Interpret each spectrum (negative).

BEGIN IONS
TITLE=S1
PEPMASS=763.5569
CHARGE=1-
717.5513 100 C39H78N2O7P-
474.4039 29 C27H57NO3P-
492.4144 23 C27H59NO4P-
703.5349 21 C38H76N2O7P-
627.5183 17
522.4247 10 C28H61NO5P-
460.3875 8 C26H55NO3P-
478.3986 7 C26H57NO4P-
168.1132 6
168.0423 5 C4H11NO4P-
411.2585 5
130.0862 4 C6H12NO2-
595.4790 4
186.1234 3
269.7377 3
325.3765 3
136.0389 2
END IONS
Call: Best ion formula, uncertain: C40H80N2O9P-. This scan alone may not settle the call. tR 4.7 min. Energy setting: 35.

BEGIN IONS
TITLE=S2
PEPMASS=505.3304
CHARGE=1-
459.3248 100 C32H43O2-
174.9553 3
505.3318 2 C33H45O4- (precursor)
END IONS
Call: Ion formula C33H45O4-; adduct and structure open. This scan alone may not settle the call. tR 4.7 min. Energy setting: 35.

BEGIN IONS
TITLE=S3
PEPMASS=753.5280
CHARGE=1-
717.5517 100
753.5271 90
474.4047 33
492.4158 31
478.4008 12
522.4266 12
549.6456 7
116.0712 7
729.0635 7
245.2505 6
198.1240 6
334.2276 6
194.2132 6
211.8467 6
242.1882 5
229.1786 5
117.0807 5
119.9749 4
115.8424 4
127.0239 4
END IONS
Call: Neutral losses: HCl to 717.5517. No formula scored well. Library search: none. tR 4.6 min. Energy setting: 35.

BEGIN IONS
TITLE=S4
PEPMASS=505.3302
459.3253 100 C32H43O2-
164.9268 6
160.8928 5
150.8887 5
474.1956 5
86.0257 5
136.1740 4
END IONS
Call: Ion formula C33H45O4-; adduct and structure open. This scan alone may not settle the call. tR 4.7 min. Energy setting: 35.

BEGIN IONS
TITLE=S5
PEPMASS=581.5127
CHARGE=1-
299.2578 100 C18H35O3-
581.5129 91 C36H69O5- (precursor)
281.2474 14 C18H33O2-
END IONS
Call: Best ion formula, uncertain: C36H69O5-. Likely class: Fatty Acyls. tR 4.6 min. Energy setting: 35.

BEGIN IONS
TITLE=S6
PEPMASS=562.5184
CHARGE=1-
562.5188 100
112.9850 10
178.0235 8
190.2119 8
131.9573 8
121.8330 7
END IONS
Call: Reads as inorganic or metal-containing ion. tR 4.7 min. Energy setting: 35.

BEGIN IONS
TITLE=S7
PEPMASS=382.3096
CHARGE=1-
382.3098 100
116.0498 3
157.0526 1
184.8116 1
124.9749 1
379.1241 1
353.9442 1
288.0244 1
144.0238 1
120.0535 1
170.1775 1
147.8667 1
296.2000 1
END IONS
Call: Best ion formula, uncertain: C26H40NO-. This scan alone may not settle the call. tR 4.7 min. Energy setting: 35.

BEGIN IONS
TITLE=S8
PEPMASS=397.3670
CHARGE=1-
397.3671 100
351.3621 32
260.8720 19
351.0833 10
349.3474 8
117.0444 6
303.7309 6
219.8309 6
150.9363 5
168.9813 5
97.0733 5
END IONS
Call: Best ion formula, uncertain: C25H49O3-. tR 4.7 min. Energy setting: 35.

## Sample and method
Organism: Homo sapiens
MS platform: Obitrap ID-X Tribrid
Material: tibial bone
Method: HILIC, negative ESI, metabolomics
Decomposition stage: Skeletonised
Clinical group: deceased body donor
Time: 834 days post-mortem
Project: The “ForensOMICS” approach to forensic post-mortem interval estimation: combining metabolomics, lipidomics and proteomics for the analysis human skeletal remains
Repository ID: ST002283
